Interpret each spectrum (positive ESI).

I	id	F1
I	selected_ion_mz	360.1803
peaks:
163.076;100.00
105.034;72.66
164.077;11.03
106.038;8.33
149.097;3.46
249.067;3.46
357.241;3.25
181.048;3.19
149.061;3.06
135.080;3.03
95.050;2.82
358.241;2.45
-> Tentatively Di(propylene glycol) dibenzoate, CC(COCC(C)OC(=O)c1ccccc1)OC(=O)c1ccccc1 (C20H22O5, [M+NH4]+). tR 3.0 min.
Candidates for C20H22O5 [M+NH4]+, with the chance of each: Di(propylene glycol) dibenzoate, CC(COCC(C)OC(=O)c1ccccc1)OC(=O)c1ccccc1: 0.62; 2-(2-benzoyloxypropoxy)propyl benzoate, CC(COC(=O)c1ccccc1)OCC(C)OC(=O)c1ccccc1: 0.14; 2-(1-benzoyloxypropan-2-yloxy)propyl benzoate, CC(COC(=O)c1ccccc1)OC(C)COC(=O)c1ccccc1: 0.06; 3-(3-benzoyloxypropoxy)propyl benzoate, O=C(OCCCOCCCOC(=O)c1ccccc1)c1ccccc1: 0.04; something else: 0.14
Assigned peaks: 105.034 C7H5O+; 163.076 C10H11O2+ (loss of C10H15NO3)

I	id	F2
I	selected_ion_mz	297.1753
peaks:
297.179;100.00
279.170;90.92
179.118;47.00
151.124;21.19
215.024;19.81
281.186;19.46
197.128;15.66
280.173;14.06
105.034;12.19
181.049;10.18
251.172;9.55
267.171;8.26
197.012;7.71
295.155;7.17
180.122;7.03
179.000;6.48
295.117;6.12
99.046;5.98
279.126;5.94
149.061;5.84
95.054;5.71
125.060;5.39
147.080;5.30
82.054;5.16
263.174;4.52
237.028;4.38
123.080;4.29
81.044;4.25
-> Low-mass fragments fit 151.124 C9H15N2+. No confident formula. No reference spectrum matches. tR 2.9 min.

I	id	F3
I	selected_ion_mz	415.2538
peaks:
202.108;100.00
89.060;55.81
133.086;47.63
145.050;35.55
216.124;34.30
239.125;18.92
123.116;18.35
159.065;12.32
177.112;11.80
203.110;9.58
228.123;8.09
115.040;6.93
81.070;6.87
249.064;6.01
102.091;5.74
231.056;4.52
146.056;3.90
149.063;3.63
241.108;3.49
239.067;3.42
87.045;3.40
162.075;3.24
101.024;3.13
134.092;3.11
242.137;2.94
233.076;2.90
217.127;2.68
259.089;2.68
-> Tentative composition C18H39O10+. tR 3.0 min.
Assigned peaks: 81.070 C6H9+; 89.060 C4H9O2+; 123.116 C9H15+; 133.086 C6H13O3+; 145.050 C6H9O4+; 159.065 C7H11O4+; 177.112 C8H17O4+

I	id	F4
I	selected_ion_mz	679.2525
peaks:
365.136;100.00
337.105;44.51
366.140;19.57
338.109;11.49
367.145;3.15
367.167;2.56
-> Formula candidates: C38H40NaO10+ 0.21. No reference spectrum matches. tR 3.0 min.

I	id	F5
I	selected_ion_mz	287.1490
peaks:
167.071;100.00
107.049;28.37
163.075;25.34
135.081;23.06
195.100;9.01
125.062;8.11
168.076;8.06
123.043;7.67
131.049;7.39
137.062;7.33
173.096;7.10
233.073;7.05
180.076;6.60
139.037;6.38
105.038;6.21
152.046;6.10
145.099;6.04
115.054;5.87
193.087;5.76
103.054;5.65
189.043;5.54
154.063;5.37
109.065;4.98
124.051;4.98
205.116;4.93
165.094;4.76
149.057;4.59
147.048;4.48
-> Tentatively COc1cc(CCCO)cc(OC)c1OC(CO)CO (C14H22O6, [M+H]+). This scan alone may not settle the call. tR 2.8 min.
Candidates for C14H22O6 [M+H]+, with the chance of each: COc1cc(CCCO)cc(OC)c1OC(CO)CO: 0.62; something else: 0.38
Assigned peaks: 103.054 C8H7+ (loss of C6H16O6); 107.049 C7H7O+ (loss of C7H16O5); 109.065 C7H9O+ (loss of C7H14O5); 115.054 C9H7+ (loss of C5H16O6); 131.049 C9H7O+ (loss of C5H16O5); 135.081 C9H11O+ (loss of C5H12O5); 167.071 C9H11O3+ (loss of C5H12O3); 173.096 C12H13O+ (loss of C2H10O5); 193.087 C11H13O3+ (loss of C3H10O3)

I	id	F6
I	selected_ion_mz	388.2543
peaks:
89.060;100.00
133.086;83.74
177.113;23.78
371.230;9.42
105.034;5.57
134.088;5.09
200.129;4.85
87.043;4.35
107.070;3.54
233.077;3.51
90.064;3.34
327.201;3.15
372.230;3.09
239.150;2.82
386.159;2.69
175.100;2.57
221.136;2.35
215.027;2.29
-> Likely Octaethylene glycol, OCCOCCOCCOCCOCCOCCOCCOCCO (C16H34O9, [M+NH4]+). tR 2.8 min.
Candidates for C16H34O9 [M+NH4]+, with the chance of each: Octaethylene glycol, OCCOCCOCCOCCOCCOCCOCCOCCO: 0.89; something else: 0.11
Assigned peaks: 87.043 C4H7O2+; 89.060 C4H9O2+ (piece *CCOCCO); 105.034 C7H5O+; 133.086 C6H13O3+ (piece *CCOCCOCCO); 177.113 C8H17O4+ (piece *CCOCCOCCOCCO); 200.129 C10H18NO3+ (loss of C6H20O6); 371.230 C16H35O9+ (loss of NH3)

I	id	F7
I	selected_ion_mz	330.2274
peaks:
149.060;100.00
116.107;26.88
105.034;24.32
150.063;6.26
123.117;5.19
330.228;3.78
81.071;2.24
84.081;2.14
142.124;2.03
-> Tentative composition C17H32NO5+. The call may need more than this one scan. tR 2.9 min.
Assigned peaks: 105.034 C7H5O+; 123.117 C9H15+; 149.060 C9H9O2+ (loss of C8H23NO3); 330.228 C17H32NO5+ precursor

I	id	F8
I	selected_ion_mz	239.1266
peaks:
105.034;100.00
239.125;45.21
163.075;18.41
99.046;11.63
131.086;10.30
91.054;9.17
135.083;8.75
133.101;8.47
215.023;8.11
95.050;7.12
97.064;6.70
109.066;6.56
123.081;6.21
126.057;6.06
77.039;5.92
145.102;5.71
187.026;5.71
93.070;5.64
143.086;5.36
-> C13H19O4+; most likely C13H18O4 as [M+H]+. No structure assigned. Likely class: Benzene and substituted derivatives. This scan alone may not settle the call. tR 2.9 min.
Candidates for C13H18O4 [M+H]+, with the chance of each: 1-(2-hydroxypropoxy)propan-2-yl benzoate, CC(O)COCC(C)OC(=O)c1ccccc1: 0.10; 3-(3-hydroxypropoxy)propyl benzoate, O=C(OCCCOCCCO)c1ccccc1: 0.08; 2-(2-hydroxypropoxy)propyl benzoate, CC(O)COC(C)COC(=O)c1ccccc1: 0.06; 1-(1-hydroxypropan-2-yloxy)propan-2-yl benzoate, CC(CO)OCC(C)OC(=O)c1ccccc1: 0.04; 2-(1-hydroxypropan-2-yloxy)propyl benzoate, CC(CO)OC(C)COC(=O)c1ccccc1: 0.03; something else: 0.69
Assigned peaks: 77.039 C6H5+ (loss of C7H14O4); 91.054 C7H7+ (loss of C6H12O4); 93.070 C7H9+ (loss of C6H10O4); 95.050 C6H7O+ (loss of C7H12O3); 105.034 C7H5O+ (loss of C6H14O3); 109.066 C7H9O+ (loss of C6H10O3); 123.081 C8H11O+ (loss of C5H8O3); 131.086 C10H11+ (loss of C3H8O4); 133.101 C10H13+ (loss of C3H6O4); 143.086 C11H11+ (loss of C2H8O4); 145.102 C11H13+ (loss of C2H6O4); 163.075 C10H11O2+ (loss of C3H8O2)

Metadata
Organism or sample type: Homo sapiens
Mass spectrometer: maXis
Preparation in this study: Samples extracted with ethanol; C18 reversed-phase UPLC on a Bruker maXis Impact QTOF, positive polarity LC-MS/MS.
Material: oral cavity swab
Method: C18 RP-UPLC maXis Impact positive mode
Clinical group: healthy late preterm infant
